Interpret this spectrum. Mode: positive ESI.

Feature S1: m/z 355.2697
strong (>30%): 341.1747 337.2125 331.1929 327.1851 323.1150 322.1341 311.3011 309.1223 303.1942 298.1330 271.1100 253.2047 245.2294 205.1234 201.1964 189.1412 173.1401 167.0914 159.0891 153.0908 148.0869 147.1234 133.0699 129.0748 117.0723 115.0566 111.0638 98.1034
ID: Fragments with one fitting formula: 147.1234 C5H15N4O+. It comes off at 7.2 min.

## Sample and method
Source: Trachymyrmex septentrionalis fungus garden (with Leucoagaricus fungus)
Acquired on: maXis
Study design: Fungus gardens of the ant Trachymyrmex septentrionalis were collected from colonies at several sites and extracted with dichloromethane-methanol. The study is a survey of fungus garden chemistry by LC-MS/MS, with solvent blanks and standard mixes as controls.
Health: healthy
Extract: dichloromethane-methanol 2:1
Setting: North Carolina (colony collection site)
Material: fungus garden
Latitude and longitude as deposited: 34.68 N, 78.60 W
Method: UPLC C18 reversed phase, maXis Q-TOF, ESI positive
Study: Fungus-growing T. septentrionalis Gardens Extracts LC-MS/MS
Keywords: Trachymyrmex septentrionalis
MassIVE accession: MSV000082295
